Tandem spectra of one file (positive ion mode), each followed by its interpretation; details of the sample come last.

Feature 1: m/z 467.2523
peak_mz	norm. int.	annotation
56.050	0.02	C3H6N+
70.065	0.11	C4H8N+
72.081	0.12	C4H10N+
74.060	0.04	C3H8NO+
84.045	0.05	C4H6NO+
84.081	0.12	C5H10N+
86.097	0.31	C5H12N+
102.055	0.03	C4H8NO2+
104.053	0.03
110.071	0.11	C5H8N3+
110.097	0.03	C7H12N+
116.071	0.03	C5H10NO2+
120.081	0.05
129.102	0.05
130.086	0.04	C6H12NO2+
136.076	0.08	C8H10NO+
166.086	0.03	C9H12NO2+
172.072	0.03	C6H10N3O3+
191.118	0.07	C11H15N2O+
209.141	0.03
252.171	0.03	C13H22N3O2+
296.160	0.03	C14H22N3O4+
318.218	0.08	C18H28N3O2+
362.208	0.18	C19H28N3O4+
363.211	0.04
423.260	0.03	C21H35N4O5+ loss of CO2
425.240	0.06	C20H33N4O6+ loss of C2H2O
467.250	1.00	precursor
Assignment: Ion formula probably C22H35N4O7+. A better scan would help confirm this. Elutes at 1.7 min.

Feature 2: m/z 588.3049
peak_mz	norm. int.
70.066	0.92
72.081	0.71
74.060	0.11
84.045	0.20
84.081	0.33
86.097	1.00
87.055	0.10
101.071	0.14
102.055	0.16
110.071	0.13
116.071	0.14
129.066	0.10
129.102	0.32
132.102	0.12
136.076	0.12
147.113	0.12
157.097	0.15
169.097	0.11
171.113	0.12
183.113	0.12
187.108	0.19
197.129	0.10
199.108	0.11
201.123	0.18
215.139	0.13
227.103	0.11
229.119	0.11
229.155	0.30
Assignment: Small ions: 129.066 C5H9N2O2+, 116.071 C5H10NO2+, 102.055 C4H8NO2+, 101.071 C4H9N2O+, 87.055 C3H7N2O+, 86.097 C5H12N+, 84.081 C5H10N+, 84.045 C4H6NO+, 74.060 C3H8NO+, 72.081 C4H10N+, 70.066 C4H8N+. Elutes at 1.8 min.

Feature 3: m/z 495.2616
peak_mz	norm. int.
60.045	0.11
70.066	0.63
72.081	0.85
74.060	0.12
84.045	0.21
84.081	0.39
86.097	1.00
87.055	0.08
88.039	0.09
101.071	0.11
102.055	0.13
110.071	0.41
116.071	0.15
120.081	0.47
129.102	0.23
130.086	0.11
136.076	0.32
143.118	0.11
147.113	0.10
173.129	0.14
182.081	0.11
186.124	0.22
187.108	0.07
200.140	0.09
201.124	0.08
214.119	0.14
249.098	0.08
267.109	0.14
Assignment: Small ions: 147.113 C6H15N2O2+, 130.086 C6H12NO2+, 116.071 C5H10NO2+, 102.055 C4H8NO2+, 101.071 C4H9N2O+, 88.039 C3H6NO2+, 87.055 C3H7N2O+, 86.097 C5H12N+, 84.081 C5H10N+, 84.045 C4H6NO+, 74.060 C3H8NO+, 72.081 C4H10N+, 70.066 C4H8N+, 60.045 C2H6NO+. Elutes at 1.8 min.

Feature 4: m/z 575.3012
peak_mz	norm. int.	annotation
70.066	0.50	C4H8N+
72.081	0.54	C4H10N+
74.060	0.16	C3H8NO+
84.045	0.17	C4H6NO+
84.081	0.22	C5H10N+
86.097	1.00	C5H12N+
101.071	0.17	C4H9N2O+
102.055	0.15	C4H8NO2+
110.071	0.11	C5H8N3+
116.071	0.12	C5H10NO2+
129.102	0.56
132.102	0.21	C6H14NO2+
136.076	0.11	C8H10NO+
143.118	0.08	C7H15N2O+
157.097	0.32	C7H13N2O2+
157.134	0.13	C8H17N2O+
173.129	0.71	C8H17N2O2+
183.113	0.12	C9H15N2O2+
185.092	0.08	C8H13N2O3+
185.129	0.09	C9H17N2O2+
187.108	0.10	C8H15N2O3+
200.140	0.08	C9H18N3O2+
201.123	0.59	C9H17N2O3+
215.139	0.09	C10H19N2O3+
228.135	0.08	C10H18N3O3+
229.118	0.09
229.155	0.09	C11H21N2O3+
288.192	0.08	C13H26N3O4+
Assignment: Ion C24H43N6O10+, likely [M+H]+ of C24H42N6O10; structure open. A better scan would help confirm this. Elutes at 1.8 min.

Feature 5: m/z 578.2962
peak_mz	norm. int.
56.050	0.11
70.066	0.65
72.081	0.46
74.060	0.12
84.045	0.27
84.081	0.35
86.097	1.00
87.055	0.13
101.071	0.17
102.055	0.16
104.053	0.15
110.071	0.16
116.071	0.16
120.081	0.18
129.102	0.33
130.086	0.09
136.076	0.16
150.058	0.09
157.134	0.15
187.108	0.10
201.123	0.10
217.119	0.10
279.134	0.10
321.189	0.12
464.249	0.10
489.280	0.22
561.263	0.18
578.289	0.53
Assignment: Small ions: 116.071 C5H10NO2+, 102.055 C4H8NO2+, 101.071 C4H9N2O+, 87.055 C3H7N2O+, 86.097 C5H12N+, 84.081 C5H10N+, 84.045 C4H6NO+, 74.060 C3H8NO+, 72.081 C4H10N+, 70.066 C4H8N+, 56.050 C3H6N+. Elutes at 1.8 min.

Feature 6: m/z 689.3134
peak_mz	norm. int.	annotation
70.066	0.46	C4H8N+
72.081	1.00	C4H10N+
84.045	0.12	C4H6NO+
84.081	0.23	C5H10N+
86.097	0.76	C5H12N+
101.071	0.16	C4H9N2O+
115.086	0.13	C5H11N2O+
129.066	0.24	C5H9N2O2+
129.102	0.30
141.066	0.23	C6H9N2O2+
143.082	0.19	C6H11N2O2+
143.118	0.12	C7H15N2O+
155.082	0.16	C7H11N2O2+
157.097	0.21	C7H13N2O2+
159.077	0.19	C6H11N2O3+
171.149	0.15	C9H19N2O+
187.071	0.27	C7H11N2O4+
189.123	0.28	C8H17N2O3+
199.144	0.11	C10H19N2O2+
201.124	0.14	C9H17N2O3+
244.093	0.18	C9H14N3O5+
256.166	0.40	C12H22N3O3+
258.108	0.19	C10H16N3O5+
288.082	0.13
355.235	0.12
359.118	0.12
385.134	0.12
430.158	0.14
Assignment: Ion C27H45N8O13+, likely [M+H]+ of C27H44N8O13; structure open. Elutes at 1.8 min.

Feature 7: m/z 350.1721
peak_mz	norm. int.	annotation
56.050	0.03
60.045	0.08	C2H6NO+
70.065	0.34	C4H8N+
72.081	0.15	C4H10N+
74.060	0.03
84.045	0.05	C4H6NO+
84.081	0.13	C5H10N+
86.097	0.63	C5H12N+
87.055	0.11	C3H7N2O+
87.100	0.03
104.053	0.07	C4H10NS+
110.071	0.06	C5H8N3+
116.071	0.09	C5H10NO2+
120.081	0.08
128.107	0.05	C7H14NO+
129.102	0.08
130.086	0.04	C6H12NO2+
133.032	0.05	C5H9O2S+
136.076	0.03
143.118	0.03
150.058	0.18	C5H12NO2S+
157.097	0.11	C7H13N2O2+
166.086	0.02
173.129	1.00	C8H17N2O2+
174.132	0.09
185.092	0.06	C8H13N2O3+
201.123	0.22	C9H17N2O3+
263.139	0.08	C14H19N2O3+ loss of H9NO2S
Assignment: Ion C14H28N3O5S+, likely [M+H]+ of C14H27N3O5S; structure open. Likely class: Carboxylic acids and derivatives. Elutes at 1.8 min.
Chance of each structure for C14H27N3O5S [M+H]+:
  Ser-Ile-Met, CCC(C)C(NC(=O)C(N)CO)C(=O)NC(CCSC)C(=O)O 30%
  Ser-Leu-Met, CSCCC(NC(=O)C(CC(C)C)NC(=O)C(N)CO)C(=O)O 16%
  something else 54%

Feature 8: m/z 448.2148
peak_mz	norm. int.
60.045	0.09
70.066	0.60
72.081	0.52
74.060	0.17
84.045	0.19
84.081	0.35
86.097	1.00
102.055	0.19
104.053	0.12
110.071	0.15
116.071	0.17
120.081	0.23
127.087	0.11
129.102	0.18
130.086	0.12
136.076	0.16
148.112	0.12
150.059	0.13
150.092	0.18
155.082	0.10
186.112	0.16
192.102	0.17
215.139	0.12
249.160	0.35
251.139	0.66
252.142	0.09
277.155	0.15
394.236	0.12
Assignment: Small ions: 148.112 C10H14N+, 116.071 C5H10NO2+, 102.055 C4H8NO2+, 86.097 C5H12N+, 84.081 C5H10N+, 84.045 C4H6NO+, 74.060 C3H8NO+, 72.081 C4H10N+, 70.066 C4H8N+, 60.045 C2H6NO+. Elutes at 1.7 min.

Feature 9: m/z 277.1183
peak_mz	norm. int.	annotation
69.070	0.01
70.065	0.14	C4H8N+
72.081	0.06	C4H10N+
84.045	0.23	C4H6NO+
84.081	0.04	C5H10N+
86.097	0.10	C5H12N+
88.040	0.01
91.054	0.01
110.071	0.02
116.071	0.01
118.069	0.16
119.073	0.01
120.081	1.00
121.084	0.09
129.102	0.03
130.086	0.01
136.076	0.01
143.118	0.01
186.091	0.11	C12H12NO+ loss of C2H5NO3
187.095	0.02
200.139	0.02
203.118	0.02
216.160	0.01
231.113	0.44	C13H15N2O2+ loss of CH2O2
232.116	0.08
259.108	0.28	C14H15N2O3+ loss of H2O
260.111	0.05
277.118	0.03	precursor
Assignment: Tentatively 3-(5-benzyl-3,6-dioxopiperazin-2-yl)propanoic acid, O=C(O)CCC1NC(=O)C(Cc2ccccc2)NC1=O or a related isomer (C14H16N2O4, [M+H]+). Elutes at 1.8 min.
Chance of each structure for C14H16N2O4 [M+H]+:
  3-(5-benzyl-3,6-dioxopiperazin-2-yl)propanoic acid, O=C(O)CCC1NC(=O)C(Cc2ccccc2)NC1=O 66%
  something else 34%

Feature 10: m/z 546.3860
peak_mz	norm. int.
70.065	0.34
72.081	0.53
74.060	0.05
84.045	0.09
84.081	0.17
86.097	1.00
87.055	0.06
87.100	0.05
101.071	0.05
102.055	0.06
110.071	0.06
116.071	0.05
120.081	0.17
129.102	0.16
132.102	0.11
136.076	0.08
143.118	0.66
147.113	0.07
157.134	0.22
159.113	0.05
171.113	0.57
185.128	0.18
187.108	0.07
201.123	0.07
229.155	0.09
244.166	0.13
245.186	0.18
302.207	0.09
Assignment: Small ions: 147.113 C6H15N2O2+, 116.071 C5H10NO2+, 102.055 C4H8NO2+, 101.071 C4H9N2O+, 87.055 C3H7N2O+, 86.097 C5H12N+, 84.081 C5H10N+, 84.045 C4H6NO+, 72.081 C4H10N+, 70.065 C4H8N+. Elutes at 1.8 min.

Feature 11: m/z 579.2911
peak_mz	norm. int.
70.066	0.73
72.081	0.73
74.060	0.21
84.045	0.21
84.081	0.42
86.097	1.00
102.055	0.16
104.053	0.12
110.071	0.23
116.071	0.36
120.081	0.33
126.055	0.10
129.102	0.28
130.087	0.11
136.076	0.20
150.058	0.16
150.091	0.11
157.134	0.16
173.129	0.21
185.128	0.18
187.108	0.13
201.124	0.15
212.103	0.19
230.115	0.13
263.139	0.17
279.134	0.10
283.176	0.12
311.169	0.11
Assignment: Small ions: 130.087 C6H12NO2+, 126.055 C6H8NO2+, 116.071 C5H10NO2+, 102.055 C4H8NO2+, 86.097 C5H12N+, 84.081 C5H10N+, 84.045 C4H6NO+, 74.060 C3H8NO+, 72.081 C4H10N+, 70.066 C4H8N+. Elutes at 1.7 min.

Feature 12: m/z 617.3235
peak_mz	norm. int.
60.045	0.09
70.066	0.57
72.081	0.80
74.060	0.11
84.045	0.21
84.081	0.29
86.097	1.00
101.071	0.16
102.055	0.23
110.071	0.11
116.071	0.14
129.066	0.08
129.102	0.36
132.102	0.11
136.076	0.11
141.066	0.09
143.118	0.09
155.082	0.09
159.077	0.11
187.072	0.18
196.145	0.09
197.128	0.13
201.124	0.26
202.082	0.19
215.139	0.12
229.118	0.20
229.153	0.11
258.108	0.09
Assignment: Small ions: 141.066 C6H9N2O2+, 136.076 C8H10NO+, 129.066 C5H9N2O2+, 116.071 C5H10NO2+, 110.071 C5H8N3+, 102.055 C4H8NO2+, 101.071 C4H9N2O+, 86.097 C5H12N+, 84.081 C5H10N+, 84.045 C4H6NO+, 74.060 C3H8NO+, 72.081 C4H10N+, 70.066 C4H8N+, 60.045 C2H6NO+. Elutes at 1.8 min.

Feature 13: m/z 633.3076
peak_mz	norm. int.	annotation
70.066	0.52	C4H8N+
72.081	0.63	C4H10N+
74.060	0.14	C3H8NO+
84.045	0.19	C4H6NO+
84.081	0.32	C5H10N+
86.097	1.00	C5H12N+
87.055	0.09	C3H7N2O+
101.071	0.11	C4H9N2O+
102.055	0.15	C4H8NO2+
110.072	0.14	C5H8N3+
116.071	0.17	C5H10NO2+
120.081	0.12
129.102	0.28
130.086	0.08	C6H12NO2+
132.102	0.08	C6H14NO2+
136.076	0.10	C8H10NO+
143.118	0.15	C7H15N2O+
157.097	0.09	C7H13N2O2+
159.076	0.10	C6H11N2O3+
171.114	0.13	C8H15N2O2+
173.128	0.30	C8H17N2O2+
187.108	0.20	C8H15N2O3+
187.145	0.19	C9H19N2O2+
201.124	0.32	C9H17N2O3+
215.103	0.08
215.139	0.14	C10H19N2O3+
229.118	0.08	C10H17N2O4+
240.135	0.09	C11H18N3O3+
Assignment: Ion formula probably C26H45N6O12+. Another ion of the same compound would help confirm this. Elutes at 1.8 min.

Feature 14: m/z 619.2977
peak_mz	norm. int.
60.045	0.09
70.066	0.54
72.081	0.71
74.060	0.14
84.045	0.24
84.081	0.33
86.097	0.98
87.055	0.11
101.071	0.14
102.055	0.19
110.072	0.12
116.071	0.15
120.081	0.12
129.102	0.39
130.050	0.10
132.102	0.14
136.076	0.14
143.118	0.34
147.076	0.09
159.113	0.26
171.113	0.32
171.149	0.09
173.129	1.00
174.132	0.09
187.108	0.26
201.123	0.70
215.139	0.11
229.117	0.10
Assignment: Small ions: 159.113 C7H15N2O2+, 147.076 C5H11N2O3+, 132.102 C6H14NO2+, 130.050 C5H8NO3+, 116.071 C5H10NO2+, 102.055 C4H8NO2+, 101.071 C4H9N2O+, 87.055 C3H7N2O+, 86.097 C5H12N+, 84.081 C5H10N+, 84.045 C4H6NO+, 74.060 C3H8NO+, 72.081 C4H10N+, 70.066 C4H8N+, 60.045 C2H6NO+. Elutes at 1.8 min.

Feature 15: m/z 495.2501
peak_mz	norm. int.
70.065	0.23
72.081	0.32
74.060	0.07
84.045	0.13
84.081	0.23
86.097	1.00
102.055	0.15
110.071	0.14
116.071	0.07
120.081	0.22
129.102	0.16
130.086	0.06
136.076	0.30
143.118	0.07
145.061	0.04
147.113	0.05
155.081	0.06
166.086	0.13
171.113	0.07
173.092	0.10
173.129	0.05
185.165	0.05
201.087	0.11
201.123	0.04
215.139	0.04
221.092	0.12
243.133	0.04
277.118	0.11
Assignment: Small ions: 173.092 C7H13N2O3+, 147.113 C6H15N2O2+, 143.118 C7H15N2O+, 116.071 C5H10NO2+, 102.055 C4H8NO2+, 86.097 C5H12N+, 84.081 C5H10N+, 84.045 C4H6NO+, 74.060 C3H8NO+, 72.081 C4H10N+, 70.065 C4H8N+. Elutes at 1.7 min.

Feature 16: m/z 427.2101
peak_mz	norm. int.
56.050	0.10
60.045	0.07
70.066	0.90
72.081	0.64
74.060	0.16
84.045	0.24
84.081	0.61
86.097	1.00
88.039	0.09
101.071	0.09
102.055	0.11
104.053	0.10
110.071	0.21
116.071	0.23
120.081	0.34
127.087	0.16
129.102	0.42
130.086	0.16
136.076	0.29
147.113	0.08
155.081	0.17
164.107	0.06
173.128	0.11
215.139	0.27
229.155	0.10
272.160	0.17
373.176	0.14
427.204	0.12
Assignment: Small ions: 147.113 C6H15N2O2+, 116.071 C5H10NO2+, 102.055 C4H8NO2+, 101.071 C4H9N2O+, 88.039 C3H6NO2+, 86.097 C5H12N+, 84.081 C5H10N+, 84.045 C4H6NO+, 74.060 C3H8NO+, 72.081 C4H10N+, 70.066 C4H8N+, 60.045 C2H6NO+, 56.050 C3H6N+. Elutes at 1.8 min.

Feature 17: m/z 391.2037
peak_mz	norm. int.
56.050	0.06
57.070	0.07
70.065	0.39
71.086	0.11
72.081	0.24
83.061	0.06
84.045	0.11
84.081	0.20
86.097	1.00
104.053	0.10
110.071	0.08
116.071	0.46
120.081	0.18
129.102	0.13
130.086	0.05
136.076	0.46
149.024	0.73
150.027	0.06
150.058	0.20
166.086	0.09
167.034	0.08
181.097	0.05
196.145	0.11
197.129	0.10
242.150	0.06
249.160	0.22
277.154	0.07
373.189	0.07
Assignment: Small ions: 130.086 C6H12NO2+, 116.071 C5H10NO2+, 86.097 C5H12N+, 84.081 C5H10N+, 84.045 C4H6NO+, 83.061 C4H7N2+, 72.081 C4H10N+, 71.086 C5H11+, 70.065 C4H8N+, 57.070 C4H9+, 56.050 C3H6N+. Elutes at 1.8 min.

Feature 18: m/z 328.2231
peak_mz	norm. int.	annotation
55.055	0.02
70.065	1.00	C4H8N+
71.069	0.04
72.081	0.42	C4H10N+
74.060	0.02
84.045	0.03
84.081	0.14	C5H10N+
86.097	0.37	C5H12N+
89.060	0.04
98.060	0.02
110.071	0.04
116.071	0.17	C5H10NO2+
120.081	0.06
129.102	0.12
130.086	0.04
132.102	0.03
136.076	0.03
143.118	0.06	C7H15N2O+
147.113	0.02
169.134	0.12	C9H17N2O+
183.149	0.05	C10H19N2O+
185.165	0.07	C10H21N2O+
197.128	0.13	C10H17N2O2+
213.160	0.02
215.139	0.05	C10H19N2O3+
229.155	0.91	C11H21N2O3+ loss of C5H9NO
230.158	0.12
328.223	0.14	precursor
Assignment: Ion C16H30N3O4+, likely [M+H]+ of C16H29N3O4; structure open. Elutes at 1.9 min.
Chance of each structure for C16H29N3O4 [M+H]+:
  Diprotin B, CC(C)CC(NC(=O)C1CCCN1C(=O)C(N)C(C)C)C(=O)O 18%
  CCC(C)C(NC(=O)C1CCCN1C(=O)C(N)C(C)C)C(=O)O 13%
  something else 69%

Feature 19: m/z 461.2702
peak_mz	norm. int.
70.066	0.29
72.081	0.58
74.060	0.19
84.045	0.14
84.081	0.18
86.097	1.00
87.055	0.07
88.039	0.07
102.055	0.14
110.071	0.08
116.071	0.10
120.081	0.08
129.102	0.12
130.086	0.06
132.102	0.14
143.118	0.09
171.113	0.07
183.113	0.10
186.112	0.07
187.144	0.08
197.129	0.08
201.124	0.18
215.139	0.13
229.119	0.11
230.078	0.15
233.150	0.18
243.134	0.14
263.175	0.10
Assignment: Small ions: 116.071 C5H10NO2+, 102.055 C4H8NO2+, 88.039 C3H6NO2+, 87.055 C3H7N2O+, 86.097 C5H12N+, 84.081 C5H10N+, 84.045 C4H6NO+, 74.060 C3H8NO+, 72.081 C4H10N+, 70.066 C4H8N+. Elutes at 1.8 min.

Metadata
Species: Mus musculus
MS platform: Q Exactive
Preparation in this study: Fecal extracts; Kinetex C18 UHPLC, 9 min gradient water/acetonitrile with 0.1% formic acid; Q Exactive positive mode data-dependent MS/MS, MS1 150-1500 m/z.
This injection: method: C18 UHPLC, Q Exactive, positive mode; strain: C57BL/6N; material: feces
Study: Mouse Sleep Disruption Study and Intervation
